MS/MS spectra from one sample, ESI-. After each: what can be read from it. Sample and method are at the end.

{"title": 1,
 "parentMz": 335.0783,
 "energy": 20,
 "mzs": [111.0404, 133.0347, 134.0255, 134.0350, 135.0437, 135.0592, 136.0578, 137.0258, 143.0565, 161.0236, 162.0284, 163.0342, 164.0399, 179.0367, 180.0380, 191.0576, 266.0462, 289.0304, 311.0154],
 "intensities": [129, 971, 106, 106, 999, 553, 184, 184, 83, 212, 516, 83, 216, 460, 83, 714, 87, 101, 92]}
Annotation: Tentative composition C16H15O8-. It comes off at 21 s.

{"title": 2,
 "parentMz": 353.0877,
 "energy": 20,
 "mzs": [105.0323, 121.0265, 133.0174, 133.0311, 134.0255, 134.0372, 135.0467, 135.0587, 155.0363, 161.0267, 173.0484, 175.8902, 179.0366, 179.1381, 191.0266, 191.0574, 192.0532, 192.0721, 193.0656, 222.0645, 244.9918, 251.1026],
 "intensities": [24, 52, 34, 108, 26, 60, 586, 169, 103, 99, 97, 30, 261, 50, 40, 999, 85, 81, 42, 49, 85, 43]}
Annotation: Composition C16H17O9-; not identified further. Another ion of the same compound would help confirm this. It comes off at 23 s.

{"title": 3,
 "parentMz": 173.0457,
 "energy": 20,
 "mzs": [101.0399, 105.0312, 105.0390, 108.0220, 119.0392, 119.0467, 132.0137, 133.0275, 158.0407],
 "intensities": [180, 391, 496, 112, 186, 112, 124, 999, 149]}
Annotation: Tentative composition C7H9O5-. Another ion of the same compound would help confirm this. Much of the strong signal is not assigned to this ion. It comes off at 16 s.

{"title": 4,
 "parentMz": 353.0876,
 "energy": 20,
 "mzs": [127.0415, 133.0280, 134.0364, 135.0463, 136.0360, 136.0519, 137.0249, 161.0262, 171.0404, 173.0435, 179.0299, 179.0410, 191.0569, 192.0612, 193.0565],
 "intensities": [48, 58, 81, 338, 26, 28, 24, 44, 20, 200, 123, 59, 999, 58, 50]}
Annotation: [M-H]- of C16H18O9; a weak lead is Chlorogenic Acid, O=C(C=Cc1ccc(O)c(O)c1)OC1CC(O)(C(=O)O)CC(O)C1O or something close to it. This scan alone may not settle the call. Confidence 0.56. It comes off at 16 s.
Structure candidates for C16H18O9 [M-H]-, most likely first: Chlorogenic Acid, O=C(C=Cc1ccc(O)c(O)c1)OC1CC(O)(C(=O)O)CC(O)C1O (0.18) | O=C(C=Cc1ccc(O)c(O)c1)OC1CC(O)CC(O)(C(=O)O)C1O (0.04) | Cryptochlorogenic acid, O=C(C=Cc1ccc(O)c(O)c1)OC1C(O)CC(O)(C(=O)O)CC1O (0.04) | not listed (0.74)
Peak formulas, by exact mass: m/z 191.0569 C7H11O6-

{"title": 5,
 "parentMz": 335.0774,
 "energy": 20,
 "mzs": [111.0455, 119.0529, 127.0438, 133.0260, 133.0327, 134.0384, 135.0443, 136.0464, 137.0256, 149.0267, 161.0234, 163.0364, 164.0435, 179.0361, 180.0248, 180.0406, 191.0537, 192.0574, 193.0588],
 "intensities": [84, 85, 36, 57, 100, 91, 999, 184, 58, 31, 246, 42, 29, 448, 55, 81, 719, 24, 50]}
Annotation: Tentative composition C16H15O8-. This scan alone may not settle the call. It comes off at 19 s.

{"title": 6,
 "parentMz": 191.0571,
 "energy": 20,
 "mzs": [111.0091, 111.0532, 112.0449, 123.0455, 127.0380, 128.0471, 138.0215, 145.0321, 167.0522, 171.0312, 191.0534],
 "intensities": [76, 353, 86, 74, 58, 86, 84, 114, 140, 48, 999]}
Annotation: By mass alone: 123.0455 C7H7O2-. It comes off at 21 s.

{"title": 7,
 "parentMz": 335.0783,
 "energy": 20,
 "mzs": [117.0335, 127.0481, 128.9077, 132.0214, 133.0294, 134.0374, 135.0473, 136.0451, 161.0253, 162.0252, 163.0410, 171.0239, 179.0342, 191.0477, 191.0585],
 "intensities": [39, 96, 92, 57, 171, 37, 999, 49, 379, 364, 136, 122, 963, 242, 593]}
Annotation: Tentative composition C16H15O8-. This scan alone may not settle the call. Much of the strong signal is not assigned to this ion. It comes off at 20 s.

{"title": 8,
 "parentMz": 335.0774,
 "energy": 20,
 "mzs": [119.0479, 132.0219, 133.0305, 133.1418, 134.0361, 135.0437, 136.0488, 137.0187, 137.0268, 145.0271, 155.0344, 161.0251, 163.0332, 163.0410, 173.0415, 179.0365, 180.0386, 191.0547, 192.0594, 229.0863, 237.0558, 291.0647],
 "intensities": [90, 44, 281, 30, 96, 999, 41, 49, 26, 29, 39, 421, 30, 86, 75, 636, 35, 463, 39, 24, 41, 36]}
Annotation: Tentative composition C16H15O8-. This scan alone may not settle the call. It comes off at 18 s.

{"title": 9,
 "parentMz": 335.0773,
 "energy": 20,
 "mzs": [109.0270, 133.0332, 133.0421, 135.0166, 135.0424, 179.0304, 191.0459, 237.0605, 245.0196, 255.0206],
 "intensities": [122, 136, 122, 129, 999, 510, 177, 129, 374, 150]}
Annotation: Composition C16H15O8-; not identified further. Much of the strong signal is not assigned to this ion. It comes off at 23 s.

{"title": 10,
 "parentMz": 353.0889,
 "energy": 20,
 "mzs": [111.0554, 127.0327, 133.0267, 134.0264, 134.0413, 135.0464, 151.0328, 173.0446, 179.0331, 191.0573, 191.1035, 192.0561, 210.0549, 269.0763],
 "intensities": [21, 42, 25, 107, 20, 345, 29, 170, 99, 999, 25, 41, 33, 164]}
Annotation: Composition C16H17O9-; not identified further. May be an in-source fragment. It comes off at 21 s.

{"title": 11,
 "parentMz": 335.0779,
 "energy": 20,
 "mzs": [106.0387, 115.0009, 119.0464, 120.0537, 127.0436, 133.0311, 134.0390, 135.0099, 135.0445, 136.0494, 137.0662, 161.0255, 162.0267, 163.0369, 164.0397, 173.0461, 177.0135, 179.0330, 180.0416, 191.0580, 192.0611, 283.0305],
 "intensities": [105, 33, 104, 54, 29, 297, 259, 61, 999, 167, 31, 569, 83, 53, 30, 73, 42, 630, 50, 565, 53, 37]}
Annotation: Tentative composition C16H15O8-. This scan alone may not settle the call. Much of the strong signal is not assigned to this ion. It comes off at 17 s.

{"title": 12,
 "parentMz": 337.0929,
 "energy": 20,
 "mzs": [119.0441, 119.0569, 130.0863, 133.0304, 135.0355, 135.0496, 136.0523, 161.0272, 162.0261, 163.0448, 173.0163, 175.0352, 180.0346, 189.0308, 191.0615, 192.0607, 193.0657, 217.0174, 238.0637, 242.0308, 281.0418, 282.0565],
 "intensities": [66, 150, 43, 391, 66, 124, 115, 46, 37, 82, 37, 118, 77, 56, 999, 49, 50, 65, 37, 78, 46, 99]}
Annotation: Composition C16H17O8-; not identified further. This scan alone may not settle the call. Much of the strong signal is not assigned to this ion. It comes off at 20 s.

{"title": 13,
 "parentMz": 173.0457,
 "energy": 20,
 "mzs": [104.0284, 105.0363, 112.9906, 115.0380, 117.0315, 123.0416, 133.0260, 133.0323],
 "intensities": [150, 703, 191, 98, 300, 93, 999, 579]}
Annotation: Composition C7H9O5-; not identified further. Another ion of the same compound would help confirm this. Much of the strong signal is not assigned to this ion. It comes off at 17 s.

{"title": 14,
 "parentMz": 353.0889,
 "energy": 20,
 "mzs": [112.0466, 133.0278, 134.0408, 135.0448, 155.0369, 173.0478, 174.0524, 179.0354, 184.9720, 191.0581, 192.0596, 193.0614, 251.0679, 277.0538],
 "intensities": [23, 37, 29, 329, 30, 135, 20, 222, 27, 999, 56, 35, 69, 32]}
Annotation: Composition C16H17O9-; not identified further. May be an in-source fragment. Much of the strong signal is not assigned to this ion. It comes off at 20 s.

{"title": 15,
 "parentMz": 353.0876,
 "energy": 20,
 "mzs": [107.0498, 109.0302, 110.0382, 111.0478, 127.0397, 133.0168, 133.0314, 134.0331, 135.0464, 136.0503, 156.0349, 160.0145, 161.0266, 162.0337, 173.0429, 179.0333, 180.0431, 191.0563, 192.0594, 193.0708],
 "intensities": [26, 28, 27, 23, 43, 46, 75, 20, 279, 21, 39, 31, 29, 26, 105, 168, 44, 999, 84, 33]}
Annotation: [M-H]- of C16H18O9; a weak lead is Chlorogenic Acid, O=C(C=Cc1ccc(O)c(O)c1)OC1CC(O)(C(=O)O)CC(O)C1O or something close to it. This scan alone may not settle the call. Confidence 0.56. It comes off at 15 s.
Structure candidates for C16H18O9 [M-H]-, most likely first: Chlorogenic Acid, O=C(C=Cc1ccc(O)c(O)c1)OC1CC(O)(C(=O)O)CC(O)C1O (0.23) | O=C(C=Cc1ccc(O)c(O)c1)OC1CC(O)CC(O)(C(=O)O)C1O (0.06) | Cryptochlorogenic acid, O=C(C=Cc1ccc(O)c(O)c1)OC1C(O)CC(O)(C(=O)O)CC1O (0.03) | not listed (0.68)
Peak formulas, by exact mass: m/z 127.0397 C6H7O3- | m/z 191.0563 C7H11O6-

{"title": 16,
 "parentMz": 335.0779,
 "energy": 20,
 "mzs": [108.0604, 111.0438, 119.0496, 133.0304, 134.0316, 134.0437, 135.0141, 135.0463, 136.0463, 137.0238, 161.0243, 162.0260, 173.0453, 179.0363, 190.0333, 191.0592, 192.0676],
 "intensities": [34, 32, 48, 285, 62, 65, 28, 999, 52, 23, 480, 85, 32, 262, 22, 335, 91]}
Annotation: Composition C16H15O8-; not identified further. This scan alone may not settle the call. It comes off at 16 s.

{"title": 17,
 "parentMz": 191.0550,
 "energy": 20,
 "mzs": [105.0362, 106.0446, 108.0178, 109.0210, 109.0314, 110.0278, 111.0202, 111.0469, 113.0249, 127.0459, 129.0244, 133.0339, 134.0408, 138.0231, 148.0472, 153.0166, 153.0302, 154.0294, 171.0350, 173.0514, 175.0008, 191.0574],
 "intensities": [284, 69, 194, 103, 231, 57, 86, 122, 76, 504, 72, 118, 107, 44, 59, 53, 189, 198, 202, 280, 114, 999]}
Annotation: By mass alone: 113.0249 C5H5O3-. Commonly read as 113.0249 (hexuronic acid or hexose fragment), though other structures fit. It comes off at 15 s.

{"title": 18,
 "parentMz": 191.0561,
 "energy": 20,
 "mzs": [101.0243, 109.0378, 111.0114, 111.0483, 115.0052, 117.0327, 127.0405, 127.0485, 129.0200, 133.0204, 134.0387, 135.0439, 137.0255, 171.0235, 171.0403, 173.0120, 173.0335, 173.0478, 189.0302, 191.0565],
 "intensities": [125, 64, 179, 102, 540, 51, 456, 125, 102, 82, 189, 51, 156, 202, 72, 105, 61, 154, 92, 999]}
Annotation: Composition C7H11O6-; not identified further. May be an in-source fragment. It comes off at 19 s.

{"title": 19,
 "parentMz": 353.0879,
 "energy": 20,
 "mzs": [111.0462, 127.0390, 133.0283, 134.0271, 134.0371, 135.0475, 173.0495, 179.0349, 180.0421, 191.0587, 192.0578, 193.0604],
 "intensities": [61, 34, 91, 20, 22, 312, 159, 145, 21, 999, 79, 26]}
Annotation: Composition C16H17O9-; not identified further. This scan alone may not settle the call. Much of the strong signal is not assigned to this ion. It comes off at 18 s.

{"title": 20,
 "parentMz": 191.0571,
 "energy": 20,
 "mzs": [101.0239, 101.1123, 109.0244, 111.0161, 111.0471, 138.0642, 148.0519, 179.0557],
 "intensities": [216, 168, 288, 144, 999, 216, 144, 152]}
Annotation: Mass differences fit HNCO to 148.0519. By mass alone: 101.0239 C4H5O3-. It comes off at 21 s.

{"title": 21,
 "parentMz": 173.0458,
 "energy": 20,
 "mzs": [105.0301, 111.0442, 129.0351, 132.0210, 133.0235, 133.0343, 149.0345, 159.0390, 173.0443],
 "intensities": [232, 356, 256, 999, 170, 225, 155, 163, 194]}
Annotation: Tentative composition C7H9O5-. Another ion of the same compound would help confirm this. Much of the strong signal is not assigned to this ion. It comes off at 14 s.

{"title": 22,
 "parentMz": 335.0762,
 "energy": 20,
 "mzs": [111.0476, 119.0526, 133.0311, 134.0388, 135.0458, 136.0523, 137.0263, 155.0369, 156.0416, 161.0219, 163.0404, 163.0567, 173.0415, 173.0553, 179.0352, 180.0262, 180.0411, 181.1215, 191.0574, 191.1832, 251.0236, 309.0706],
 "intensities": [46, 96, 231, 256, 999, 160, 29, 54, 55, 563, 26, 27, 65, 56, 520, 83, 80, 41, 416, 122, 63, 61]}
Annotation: Tentative composition C16H15O8-. This scan alone may not settle the call. Confidence 0.85. It comes off at 14 s.
Peak formulas, by exact mass: m/z 135.0458 C8H7O2- | m/z 136.0523 C8H8O2-• | m/z 179.0352 C9H7O4-

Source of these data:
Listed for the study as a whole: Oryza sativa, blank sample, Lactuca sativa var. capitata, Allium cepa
Instrument: Waters Xevo G2 Q-Tof
Run details: organism: Houttuynia cordata; tissue: shoot system
Data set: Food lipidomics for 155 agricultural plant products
